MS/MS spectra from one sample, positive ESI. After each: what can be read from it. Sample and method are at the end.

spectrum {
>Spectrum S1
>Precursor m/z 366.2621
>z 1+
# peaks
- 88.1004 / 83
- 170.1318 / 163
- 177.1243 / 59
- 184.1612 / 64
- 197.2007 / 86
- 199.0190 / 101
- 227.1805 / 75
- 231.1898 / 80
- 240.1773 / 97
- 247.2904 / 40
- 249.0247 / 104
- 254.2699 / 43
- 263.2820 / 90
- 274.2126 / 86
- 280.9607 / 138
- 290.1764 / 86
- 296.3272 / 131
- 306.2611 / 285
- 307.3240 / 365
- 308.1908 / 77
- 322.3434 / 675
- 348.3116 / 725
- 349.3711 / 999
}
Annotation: Ion formula probably C21H36NO4+. This scan alone may not settle the call. Some main peaks are unassigned, so the spectrum may be mixed. It comes off at 85.9 min.

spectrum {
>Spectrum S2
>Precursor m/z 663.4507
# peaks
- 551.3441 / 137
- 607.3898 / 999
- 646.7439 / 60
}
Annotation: [M+H]+ of C42H63O4P, probably Tris(2,4-di-tert-butylphenyl)phosphate, CC(C)(C)c1ccc(OP(=O)(Oc2ccc(C(C)(C)C)cc2C(C)(C)C)Oc2ccc(C(C)(C)C)cc2C(C)(C)C)c(C(C)(C)C)c1. This scan alone may not settle the call. It comes off at 86.0 min.
Structure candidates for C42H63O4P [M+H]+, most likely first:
Tris(2,4-di-tert-butylphenyl)phosphate, CC(C)(C)c1ccc(OP(=O)(Oc2ccc(C(C)(C)C)cc2C(C)(C)C)Oc2ccc(C(C)(C)C)cc2C(C)(C)C)c(C(C)(C)C)c1 (74%)
tris(3,5-ditert-butylphenyl) phosphate, CC(C)(C)c1cc(OP(=O)(Oc2cc(C(C)(C)C)cc(C(C)(C)C)c2)Oc2cc(C(C)(C)C)cc(C(C)(C)C)c2)cc(C(C)(C)C)c1 (4%)
other (22%)
Peak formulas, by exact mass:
607.3898 C38H56O4P+ (loss of C4H8)

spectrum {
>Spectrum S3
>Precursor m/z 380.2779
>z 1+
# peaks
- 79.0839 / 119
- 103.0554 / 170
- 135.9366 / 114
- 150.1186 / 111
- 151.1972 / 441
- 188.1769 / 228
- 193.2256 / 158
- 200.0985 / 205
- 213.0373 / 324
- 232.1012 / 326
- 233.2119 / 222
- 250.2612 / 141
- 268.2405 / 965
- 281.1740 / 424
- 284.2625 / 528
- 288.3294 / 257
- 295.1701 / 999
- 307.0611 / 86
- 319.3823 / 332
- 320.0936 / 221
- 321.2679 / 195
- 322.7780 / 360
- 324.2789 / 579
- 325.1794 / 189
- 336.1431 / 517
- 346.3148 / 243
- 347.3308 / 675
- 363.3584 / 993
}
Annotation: Ion formula probably C22H38NO4+. This scan alone may not settle the call. It comes off at 86.4 min.

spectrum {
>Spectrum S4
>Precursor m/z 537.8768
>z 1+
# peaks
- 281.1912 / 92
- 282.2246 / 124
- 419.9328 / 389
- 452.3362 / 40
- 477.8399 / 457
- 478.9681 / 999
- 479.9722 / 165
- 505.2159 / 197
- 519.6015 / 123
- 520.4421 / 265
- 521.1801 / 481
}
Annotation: Likely inorganic or metal-containing ion. This scan alone may not settle the call. It comes off at 86.0 min.

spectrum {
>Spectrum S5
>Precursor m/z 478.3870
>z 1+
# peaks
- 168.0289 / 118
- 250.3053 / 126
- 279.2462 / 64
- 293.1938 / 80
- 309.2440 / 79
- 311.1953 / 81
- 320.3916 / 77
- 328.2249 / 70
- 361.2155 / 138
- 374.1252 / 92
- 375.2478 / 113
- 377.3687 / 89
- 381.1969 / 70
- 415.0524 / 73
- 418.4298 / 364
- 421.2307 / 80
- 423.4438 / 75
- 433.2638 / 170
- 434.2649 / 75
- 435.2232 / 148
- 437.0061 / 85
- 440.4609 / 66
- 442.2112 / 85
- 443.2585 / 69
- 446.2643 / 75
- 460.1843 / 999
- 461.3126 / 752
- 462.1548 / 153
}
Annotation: Ion formula C29H52NO4+; adduct and structure open. This scan alone may not settle the call. It comes off at 85.9 min.

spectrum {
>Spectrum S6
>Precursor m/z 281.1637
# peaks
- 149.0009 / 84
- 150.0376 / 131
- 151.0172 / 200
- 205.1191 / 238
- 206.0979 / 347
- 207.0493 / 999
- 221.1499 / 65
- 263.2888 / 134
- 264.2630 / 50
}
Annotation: Ion formula probably C18H21N2O+. This scan alone may not settle the call. Some main peaks are unassigned, so the spectrum may be mixed. It comes off at 85.8 min.

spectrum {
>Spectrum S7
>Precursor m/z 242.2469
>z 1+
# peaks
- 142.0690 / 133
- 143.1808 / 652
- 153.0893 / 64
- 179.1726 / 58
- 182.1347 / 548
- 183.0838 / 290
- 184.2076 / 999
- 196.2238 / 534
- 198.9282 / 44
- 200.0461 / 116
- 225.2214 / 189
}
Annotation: Ion formula probably C15H32NO+. It comes off at 86.1 min.

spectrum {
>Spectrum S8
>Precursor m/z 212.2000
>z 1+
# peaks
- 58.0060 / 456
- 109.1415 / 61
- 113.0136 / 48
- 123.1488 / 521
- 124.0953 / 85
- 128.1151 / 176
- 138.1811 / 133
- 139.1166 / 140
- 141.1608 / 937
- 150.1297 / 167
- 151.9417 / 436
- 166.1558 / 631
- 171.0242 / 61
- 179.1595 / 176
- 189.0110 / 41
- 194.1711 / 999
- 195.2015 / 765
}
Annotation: Ion formula probably C13H26NO+. This scan alone may not settle the call. Some main peaks are unassigned, so the spectrum may be mixed. It comes off at 86.2 min.

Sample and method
Source: Homo sapiens
Acquired on: LTQ Orbitrap Velos
Extract: MPLEx chloroform phase (lipids)
Time: 12 h
Treatment: icMERS-CoV infection
Method: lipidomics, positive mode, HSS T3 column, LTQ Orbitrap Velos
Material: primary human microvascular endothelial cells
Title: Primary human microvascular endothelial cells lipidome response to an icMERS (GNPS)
Tags: omics, lipidomics, MERS-CoV
